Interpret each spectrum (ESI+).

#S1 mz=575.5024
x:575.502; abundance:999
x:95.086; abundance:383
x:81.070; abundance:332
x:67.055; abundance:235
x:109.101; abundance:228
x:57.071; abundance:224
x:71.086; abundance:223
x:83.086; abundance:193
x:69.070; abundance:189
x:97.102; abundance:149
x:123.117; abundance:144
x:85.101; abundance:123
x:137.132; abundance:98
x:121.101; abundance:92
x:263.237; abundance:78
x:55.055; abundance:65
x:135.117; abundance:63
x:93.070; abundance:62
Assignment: Likely formula C37H68O5 ([M+H-H2O]+, ion C37H67O4+). Retention time: 447 s.

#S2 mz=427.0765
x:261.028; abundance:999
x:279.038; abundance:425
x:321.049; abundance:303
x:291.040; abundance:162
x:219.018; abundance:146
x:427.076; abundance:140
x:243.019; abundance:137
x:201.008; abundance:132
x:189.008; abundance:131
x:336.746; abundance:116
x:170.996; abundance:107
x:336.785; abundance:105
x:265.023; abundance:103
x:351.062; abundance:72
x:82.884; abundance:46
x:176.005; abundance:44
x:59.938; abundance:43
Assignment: Mass differences fit C6H10O5 to 265.023. Formula candidates: C11H25O13P2+ (79% of fragment height). Retention time: 112 s.

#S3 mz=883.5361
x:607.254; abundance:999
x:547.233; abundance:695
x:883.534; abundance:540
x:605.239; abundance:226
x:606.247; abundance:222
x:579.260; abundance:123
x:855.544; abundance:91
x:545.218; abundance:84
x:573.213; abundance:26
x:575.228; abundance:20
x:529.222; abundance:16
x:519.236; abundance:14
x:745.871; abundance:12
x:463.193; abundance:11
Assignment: Tentative composition C55H71N4O6+. Likely class: Tetrapyrroles and derivatives. Retention time: 467 s.
Candidates for C55H70N4O6 [M+H]+, with the chance of each: C=Cc1c(C)c2cc3nc(c4c5[nH]c(cc6nc(cc1[nH]2)C(C=O)=C6CC)c(C)c5C(=O)C4C(=O)OC)C(CCC(=O)OCC=C(C)CCCC(C)CCCC(C)CCC=C(C)C)C3C (in silico) 8%; C=CC1=C(C)C2=NC1=CC1=NC(=C(CC)C1=CO)C=C1N=C3C(=C1C)C(=O)C(C(=O)OC)C3=C1NC(=C2)C(C)C1CCC(=O)OCC=C(C)CCCC(C)CCCC1(C)CCC1C(C)C 6%; C=CC1=C(C)C2=NC1=CC1=NC(=CC3=NC4=C(C5=NC(=C2)C(C)C5CCC(=O)OCC=C(C)CCCC(C)CCCC(C)CCC=C(C)C)C(O)(C(=O)OC)C(=O)C4=C3C)C(CC)=C1C (in silico) 4%; something else 82%

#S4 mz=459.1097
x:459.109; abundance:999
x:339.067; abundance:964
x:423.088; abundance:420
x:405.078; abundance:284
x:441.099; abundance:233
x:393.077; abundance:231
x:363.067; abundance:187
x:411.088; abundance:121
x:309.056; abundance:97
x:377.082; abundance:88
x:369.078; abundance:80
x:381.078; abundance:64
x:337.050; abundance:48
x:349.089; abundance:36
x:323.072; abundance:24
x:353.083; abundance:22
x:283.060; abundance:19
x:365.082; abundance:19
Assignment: Mass differences fit H2O to 441.099, 2 H2O to 423.088, 3 H2O to 405.078. Formula candidates: C14H23N2O15+ (98% of fragment height); C15H27N2O10S2+ (100% of fragment height). Retention time: 283 s.

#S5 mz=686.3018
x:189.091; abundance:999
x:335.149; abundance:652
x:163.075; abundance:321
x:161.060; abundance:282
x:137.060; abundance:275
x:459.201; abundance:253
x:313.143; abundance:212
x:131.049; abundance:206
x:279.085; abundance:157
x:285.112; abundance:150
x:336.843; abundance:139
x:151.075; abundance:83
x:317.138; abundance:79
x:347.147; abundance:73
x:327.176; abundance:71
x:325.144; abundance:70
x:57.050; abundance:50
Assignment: Tentative composition C32H48NO15+. Retention time: 372 s.
Candidates for C32H44O15 [M+NH4]+, with the chance of each: COc1cc(C2Oc3c(OC)cc(CCCO)cc3C2COC2OC(COC3OC(C)C(O)C(O)C3O)C(O)C(O)C2O)ccc1O 10%; COc1cc(C2Oc3c(OC)cc(CCCOC4OC(CO)C(O)C(O)C4O)cc3C2COC2OC(C)C(O)C(O)C2O)ccc1O 9%; something else 81%

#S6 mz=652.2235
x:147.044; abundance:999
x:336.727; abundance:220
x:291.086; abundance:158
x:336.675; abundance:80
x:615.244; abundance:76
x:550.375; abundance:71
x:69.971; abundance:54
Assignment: Tentative composition C30H38NO15+. Retention time: 295 s.
Candidates for C30H34O15 [M+NH4]+, with the chance of each: Lapathoside D, O=C(C=Cc1ccc(O)cc1)OCC1OC(CO)(OC2OC(CO)C(O)C(O)C2O)C(OC(=O)C=Cc2ccc(O)cc2)C1O 11%; something else 89%

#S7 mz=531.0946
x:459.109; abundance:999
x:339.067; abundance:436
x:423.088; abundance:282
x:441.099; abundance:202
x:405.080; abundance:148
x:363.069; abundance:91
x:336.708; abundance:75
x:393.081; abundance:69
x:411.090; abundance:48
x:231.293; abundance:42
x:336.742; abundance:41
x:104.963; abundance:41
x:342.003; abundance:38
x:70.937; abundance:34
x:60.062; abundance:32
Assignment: Formula candidates: C19H24NaO16+ (76% of fragment height); C25H23O11S+ (76% of fragment height). Retention time: 281 s.

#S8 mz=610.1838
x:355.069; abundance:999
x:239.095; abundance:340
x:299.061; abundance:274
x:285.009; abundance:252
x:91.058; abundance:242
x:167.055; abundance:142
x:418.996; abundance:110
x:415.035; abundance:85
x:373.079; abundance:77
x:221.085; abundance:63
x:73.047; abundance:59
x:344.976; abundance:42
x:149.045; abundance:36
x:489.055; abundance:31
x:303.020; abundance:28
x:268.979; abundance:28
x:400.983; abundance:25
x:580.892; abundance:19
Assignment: Reads as siloxane background ion. Retention time: 497 s.

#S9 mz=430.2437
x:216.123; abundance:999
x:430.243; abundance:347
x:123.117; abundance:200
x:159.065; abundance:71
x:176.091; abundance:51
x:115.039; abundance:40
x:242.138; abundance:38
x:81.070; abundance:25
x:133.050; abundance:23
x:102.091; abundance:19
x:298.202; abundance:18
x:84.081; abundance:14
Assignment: [M+H]+ of C21H35NO8, probably COC(=O)CCC(=O)OCCN1C(C)(C)CC(OC(=O)CCC(=O)OC)CC1(C)C. Retention time: 273 s.
Candidates for C21H35NO8 [M+H]+, with the chance of each: COC(=O)CCC(=O)OCCN1C(C)(C)CC(OC(=O)CCC(=O)OC)CC1(C)C 77%; something else 23%

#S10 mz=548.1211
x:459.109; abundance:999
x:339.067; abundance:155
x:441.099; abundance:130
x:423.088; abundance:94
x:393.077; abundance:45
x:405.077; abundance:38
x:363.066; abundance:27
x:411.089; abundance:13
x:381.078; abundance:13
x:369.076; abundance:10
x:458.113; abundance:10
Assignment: Formula candidates: C16H26N3O18+ (100% of fragment height). Retention time: 283 s.

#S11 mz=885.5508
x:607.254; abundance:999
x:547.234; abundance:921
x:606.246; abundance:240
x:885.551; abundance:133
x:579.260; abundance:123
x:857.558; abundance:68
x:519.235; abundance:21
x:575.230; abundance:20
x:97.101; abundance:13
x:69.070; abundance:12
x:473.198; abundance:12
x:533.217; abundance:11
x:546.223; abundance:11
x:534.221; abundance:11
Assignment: [M+H]+ of C55H72N4O6; a weak lead is Pheophytin-b, C=Cc1c(C)c2cc3nc(c4c5[nH]c(cc6nc(cc1[nH]2)C(C=O)=C6CC)c(C)c5C(=O)C4C(=O)OC)C(CCC(=O)OCC=C(C)CCCC(C)CCCC(C)CCCC(C)C)C3C or something close to it. Retention time: 505 s.
Candidates for C55H72N4O6 [M+H]+, with the chance of each: Pheophytin-b, C=Cc1c(C)c2cc3nc(c4c5[nH]c(cc6nc(cc1[nH]2)C(C=O)=C6CC)c(C)c5C(=O)C4C(=O)OC)C(CCC(=O)OCC=C(C)CCCC(C)CCCC(C)CCCC(C)C)C3C 67%; something else 33%

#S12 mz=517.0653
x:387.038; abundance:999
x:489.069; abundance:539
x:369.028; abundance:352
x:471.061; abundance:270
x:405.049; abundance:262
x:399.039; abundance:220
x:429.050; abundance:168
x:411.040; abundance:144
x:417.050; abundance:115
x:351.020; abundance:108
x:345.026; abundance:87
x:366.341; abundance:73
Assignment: Mass differences fit CO to 489.069, CH2O2 to 471.061. Formula candidates: C20H21O14S+ (95% of fragment height). Retention time: 267 s.

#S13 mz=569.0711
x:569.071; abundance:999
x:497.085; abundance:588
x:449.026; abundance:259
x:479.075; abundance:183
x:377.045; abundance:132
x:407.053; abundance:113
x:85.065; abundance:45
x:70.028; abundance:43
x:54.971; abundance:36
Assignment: By mass alone: 85.065 C5H9O+, 70.028 C3H4NO+. Retention time: 262 s.

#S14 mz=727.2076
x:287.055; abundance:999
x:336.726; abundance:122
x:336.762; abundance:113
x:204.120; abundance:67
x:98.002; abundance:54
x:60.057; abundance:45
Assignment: Tentative composition C32H39O19+. Likely class: Flavonoids. Retention time: 117 s.
Candidates for C32H39O19 [M]+, with the chance of each: Cyanidin 3-(2G-xylosylrutinoside), CC1OC(OCC2OC(Oc3cc4c(O)cc(O)cc4[o+]c3-c3ccc(O)c(O)c3)C(OC3OCC(O)C(O)C3O)C(O)C2O)C(O)C(O)C1O 17%; CC1OC(OCC2OC(Oc3cc4c(O)cc(O)cc4[o+]c3-c3ccc(O)c(O)c3)C(OC3OC(CO)C(O)C3O)C(O)C2O)C(O)C(O)C1O 7%; CC1OC(Oc2cc(O)cc3[o+]c(-c4ccc(O)c(O)c4)c(OC4OC(CO)C(O)C(O)C4OC4OCC(O)C(O)C4O)cc23)C(O)C(O)C1O 6%; Cyanidin 3-xylosyl-rutinoside, CC1OC(OCC2OC(Oc3cc4c(O)cc(O)cc4[o+]c3-c3ccc(O)c(O)c3)C(O)C(O)C2O)C(O)C(O)C1OC1OC(CO)C(O)C1O 5%; something else 65%

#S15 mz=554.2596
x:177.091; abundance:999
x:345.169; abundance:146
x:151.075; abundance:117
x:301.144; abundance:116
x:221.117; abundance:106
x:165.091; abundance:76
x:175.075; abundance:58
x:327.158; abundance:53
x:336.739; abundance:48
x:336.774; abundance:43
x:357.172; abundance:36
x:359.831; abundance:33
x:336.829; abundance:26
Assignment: [M+NH4]+ of C27H36O11; a weak lead is COc1ccc(C2Oc3c(OC)cc(CCCO)cc3C2COC2OC(CO)C(O)C(O)C2O)cc1OC or something close to it. Retention time: 306 s.
Candidates for C27H36O11 [M+NH4]+, with the chance of each: COc1ccc(C2Oc3c(OC)cc(CCCO)cc3C2COC2OC(CO)C(O)C(O)C2O)cc1OC 51%; something else 49%

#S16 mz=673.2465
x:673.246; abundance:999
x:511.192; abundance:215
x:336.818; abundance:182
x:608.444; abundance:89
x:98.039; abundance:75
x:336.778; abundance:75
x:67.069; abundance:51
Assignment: Mass differences fit C6H10O5 to 511.192. The ion is C32H42NaO14+. This ion alone may not settle the call. Retention time: 394 s.

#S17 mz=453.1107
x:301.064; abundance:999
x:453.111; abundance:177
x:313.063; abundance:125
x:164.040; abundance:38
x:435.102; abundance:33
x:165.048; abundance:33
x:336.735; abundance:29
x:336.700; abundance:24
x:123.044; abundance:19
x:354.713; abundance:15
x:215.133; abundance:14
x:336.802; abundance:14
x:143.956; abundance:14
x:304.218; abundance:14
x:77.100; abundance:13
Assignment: Formula candidates: C23H21N2O6S+ (70% of fragment height). Retention time: 253 s.

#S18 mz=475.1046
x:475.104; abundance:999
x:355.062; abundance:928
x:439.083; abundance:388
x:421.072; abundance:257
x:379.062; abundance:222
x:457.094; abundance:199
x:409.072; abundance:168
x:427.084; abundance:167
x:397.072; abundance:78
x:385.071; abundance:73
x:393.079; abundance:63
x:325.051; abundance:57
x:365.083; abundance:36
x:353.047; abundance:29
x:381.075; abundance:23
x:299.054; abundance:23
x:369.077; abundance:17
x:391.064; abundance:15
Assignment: Mass differences fit H2O to 457.094, 2 H2O to 439.083, 3 H2O to 421.072. Formula candidates: C14H23N2O16+ (98% of fragment height). Retention time: 263 s.

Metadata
Source: Begonia
Instrument: Orbitrap Fusion
Material: stem
Setting: botanical garden, adult live plants
Project: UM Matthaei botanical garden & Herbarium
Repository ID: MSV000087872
